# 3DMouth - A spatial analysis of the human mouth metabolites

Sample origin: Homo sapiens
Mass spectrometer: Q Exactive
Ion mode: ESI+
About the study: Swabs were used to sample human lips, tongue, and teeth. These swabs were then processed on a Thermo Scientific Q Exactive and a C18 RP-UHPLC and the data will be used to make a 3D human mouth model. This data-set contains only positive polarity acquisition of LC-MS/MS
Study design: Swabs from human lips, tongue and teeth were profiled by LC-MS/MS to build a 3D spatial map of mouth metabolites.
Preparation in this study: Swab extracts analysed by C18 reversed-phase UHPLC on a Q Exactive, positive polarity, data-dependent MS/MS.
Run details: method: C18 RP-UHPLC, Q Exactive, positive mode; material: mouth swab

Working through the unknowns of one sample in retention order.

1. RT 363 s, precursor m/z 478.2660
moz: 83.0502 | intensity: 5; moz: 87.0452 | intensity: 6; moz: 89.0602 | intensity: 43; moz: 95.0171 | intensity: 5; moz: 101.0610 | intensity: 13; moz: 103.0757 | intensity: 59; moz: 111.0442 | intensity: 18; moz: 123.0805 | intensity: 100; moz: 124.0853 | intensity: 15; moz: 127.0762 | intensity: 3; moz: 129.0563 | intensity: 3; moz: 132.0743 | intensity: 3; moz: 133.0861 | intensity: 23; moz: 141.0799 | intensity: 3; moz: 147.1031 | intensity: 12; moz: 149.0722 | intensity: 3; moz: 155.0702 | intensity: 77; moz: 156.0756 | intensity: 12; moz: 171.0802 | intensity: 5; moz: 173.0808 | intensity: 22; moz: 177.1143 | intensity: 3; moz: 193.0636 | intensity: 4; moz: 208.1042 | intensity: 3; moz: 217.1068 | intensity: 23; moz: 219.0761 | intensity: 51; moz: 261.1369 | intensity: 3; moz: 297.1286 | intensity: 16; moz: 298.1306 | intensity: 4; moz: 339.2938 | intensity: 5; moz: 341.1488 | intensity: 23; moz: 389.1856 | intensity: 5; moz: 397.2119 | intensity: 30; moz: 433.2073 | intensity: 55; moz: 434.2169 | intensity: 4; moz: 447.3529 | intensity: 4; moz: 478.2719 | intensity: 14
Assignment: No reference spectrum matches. No confident formula. Neutral losses: C2H7N to 433.2073. Fragments with one fitting formula: 89.0602 C4H9O2+, 87.0452 C4H7O2+. Often a marker: 89.0602 (polyethylene glycol unit); isomers are possible.

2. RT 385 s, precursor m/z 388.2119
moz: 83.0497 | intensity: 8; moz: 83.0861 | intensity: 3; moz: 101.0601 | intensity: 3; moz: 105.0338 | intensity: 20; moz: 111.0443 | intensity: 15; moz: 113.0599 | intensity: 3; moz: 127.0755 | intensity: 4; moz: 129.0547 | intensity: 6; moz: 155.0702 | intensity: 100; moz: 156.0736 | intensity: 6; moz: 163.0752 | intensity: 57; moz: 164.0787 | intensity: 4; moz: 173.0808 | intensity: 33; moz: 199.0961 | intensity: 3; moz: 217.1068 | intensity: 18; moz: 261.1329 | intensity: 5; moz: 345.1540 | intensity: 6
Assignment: Best ion formula, uncertain: C22H30NO5+.

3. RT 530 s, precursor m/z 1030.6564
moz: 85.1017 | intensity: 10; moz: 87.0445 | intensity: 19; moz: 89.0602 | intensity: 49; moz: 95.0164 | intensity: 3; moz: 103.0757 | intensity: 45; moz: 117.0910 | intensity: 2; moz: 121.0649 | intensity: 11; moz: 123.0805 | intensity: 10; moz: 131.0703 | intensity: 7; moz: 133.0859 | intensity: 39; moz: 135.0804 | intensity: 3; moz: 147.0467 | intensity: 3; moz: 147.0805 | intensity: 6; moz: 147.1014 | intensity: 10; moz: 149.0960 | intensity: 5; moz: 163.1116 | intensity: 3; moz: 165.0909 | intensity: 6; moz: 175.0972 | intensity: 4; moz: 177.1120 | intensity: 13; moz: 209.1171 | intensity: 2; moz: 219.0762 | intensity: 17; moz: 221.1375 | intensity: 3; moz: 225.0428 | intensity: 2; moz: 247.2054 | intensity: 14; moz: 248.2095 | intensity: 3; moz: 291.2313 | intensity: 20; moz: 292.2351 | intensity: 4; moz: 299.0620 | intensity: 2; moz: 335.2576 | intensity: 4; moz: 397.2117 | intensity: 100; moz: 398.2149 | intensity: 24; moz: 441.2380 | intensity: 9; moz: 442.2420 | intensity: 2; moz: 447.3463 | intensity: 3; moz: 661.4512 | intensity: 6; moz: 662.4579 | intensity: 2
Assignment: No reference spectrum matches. No confident formula. Fragments with one fitting formula: 89.0602 C4H9O2+, 87.0445 C4H7O2+, 85.1017 C6H13+. Often a marker: 89.0602 (polyethylene glycol unit); isomers are possible.

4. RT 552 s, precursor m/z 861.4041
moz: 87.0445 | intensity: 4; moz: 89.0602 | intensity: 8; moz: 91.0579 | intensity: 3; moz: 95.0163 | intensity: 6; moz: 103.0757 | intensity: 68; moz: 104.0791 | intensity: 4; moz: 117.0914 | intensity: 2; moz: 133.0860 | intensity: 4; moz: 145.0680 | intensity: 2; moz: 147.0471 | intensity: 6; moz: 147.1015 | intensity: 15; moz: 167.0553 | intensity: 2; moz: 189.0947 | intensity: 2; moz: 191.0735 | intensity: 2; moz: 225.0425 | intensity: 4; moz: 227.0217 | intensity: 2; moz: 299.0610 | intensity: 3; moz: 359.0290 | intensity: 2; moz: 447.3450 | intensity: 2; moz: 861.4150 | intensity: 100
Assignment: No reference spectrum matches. No confident formula. Fragments with one fitting formula: 89.0602 C4H9O2+, 87.0445 C4H7O2+.

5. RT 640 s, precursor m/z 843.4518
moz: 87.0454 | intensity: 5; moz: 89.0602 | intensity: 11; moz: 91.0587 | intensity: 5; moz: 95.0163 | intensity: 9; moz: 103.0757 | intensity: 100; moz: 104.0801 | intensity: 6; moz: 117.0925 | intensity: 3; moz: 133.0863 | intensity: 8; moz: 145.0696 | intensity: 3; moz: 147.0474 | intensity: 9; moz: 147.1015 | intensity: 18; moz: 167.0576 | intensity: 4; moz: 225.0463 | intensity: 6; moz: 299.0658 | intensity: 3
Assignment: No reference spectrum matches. No confident formula. Fragments with one fitting formula: 89.0602 C4H9O2+, 87.0454 C4H7O2+.

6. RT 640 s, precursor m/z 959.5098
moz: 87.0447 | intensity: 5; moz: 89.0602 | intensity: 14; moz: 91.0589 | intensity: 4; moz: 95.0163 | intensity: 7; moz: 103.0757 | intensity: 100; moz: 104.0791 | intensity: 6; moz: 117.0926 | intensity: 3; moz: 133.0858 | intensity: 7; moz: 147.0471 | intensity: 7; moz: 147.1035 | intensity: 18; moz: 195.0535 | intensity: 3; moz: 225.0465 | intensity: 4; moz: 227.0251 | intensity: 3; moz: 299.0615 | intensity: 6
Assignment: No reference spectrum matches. No confident formula. Fragments with one fitting formula: 89.0602 C4H9O2+, 87.0447 C4H7O2+.

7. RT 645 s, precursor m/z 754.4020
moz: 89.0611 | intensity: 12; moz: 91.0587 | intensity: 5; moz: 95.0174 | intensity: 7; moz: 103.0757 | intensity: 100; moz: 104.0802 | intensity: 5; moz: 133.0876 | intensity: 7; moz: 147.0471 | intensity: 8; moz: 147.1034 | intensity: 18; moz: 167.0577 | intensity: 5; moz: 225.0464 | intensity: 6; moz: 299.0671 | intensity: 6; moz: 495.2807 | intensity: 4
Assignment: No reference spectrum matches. Tentative formulas, best first: C35H64NO14S+ (93% of fragment height). Fragments with one fitting formula: 89.0611 C4H9O2+.

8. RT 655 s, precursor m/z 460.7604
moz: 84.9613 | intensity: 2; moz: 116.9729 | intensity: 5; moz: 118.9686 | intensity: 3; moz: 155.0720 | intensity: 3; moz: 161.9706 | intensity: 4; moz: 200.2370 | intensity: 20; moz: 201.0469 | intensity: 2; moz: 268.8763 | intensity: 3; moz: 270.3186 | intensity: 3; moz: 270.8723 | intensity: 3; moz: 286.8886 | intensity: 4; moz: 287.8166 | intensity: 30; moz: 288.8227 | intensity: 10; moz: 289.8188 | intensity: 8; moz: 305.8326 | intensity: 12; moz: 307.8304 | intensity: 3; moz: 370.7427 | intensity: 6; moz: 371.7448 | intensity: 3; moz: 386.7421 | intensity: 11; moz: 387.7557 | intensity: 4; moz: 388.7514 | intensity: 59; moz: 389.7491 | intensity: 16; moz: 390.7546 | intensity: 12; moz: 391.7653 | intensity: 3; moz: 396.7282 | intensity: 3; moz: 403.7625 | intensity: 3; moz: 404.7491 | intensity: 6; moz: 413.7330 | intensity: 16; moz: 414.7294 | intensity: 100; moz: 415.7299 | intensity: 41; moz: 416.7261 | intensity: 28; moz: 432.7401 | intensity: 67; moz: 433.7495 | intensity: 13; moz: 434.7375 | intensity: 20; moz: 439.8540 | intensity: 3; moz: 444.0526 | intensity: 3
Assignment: Likely inorganic or metal-containing ion.

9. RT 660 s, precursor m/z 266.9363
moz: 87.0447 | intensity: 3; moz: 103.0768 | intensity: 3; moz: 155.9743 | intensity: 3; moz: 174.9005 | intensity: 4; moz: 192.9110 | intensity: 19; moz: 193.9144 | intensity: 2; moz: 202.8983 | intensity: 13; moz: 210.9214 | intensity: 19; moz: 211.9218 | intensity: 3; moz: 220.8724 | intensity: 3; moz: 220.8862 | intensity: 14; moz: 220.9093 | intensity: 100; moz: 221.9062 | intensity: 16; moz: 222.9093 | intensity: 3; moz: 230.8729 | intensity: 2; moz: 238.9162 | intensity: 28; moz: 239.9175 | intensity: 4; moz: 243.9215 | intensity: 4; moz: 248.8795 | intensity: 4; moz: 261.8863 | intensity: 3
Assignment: Likely inorganic or metal-containing ion.
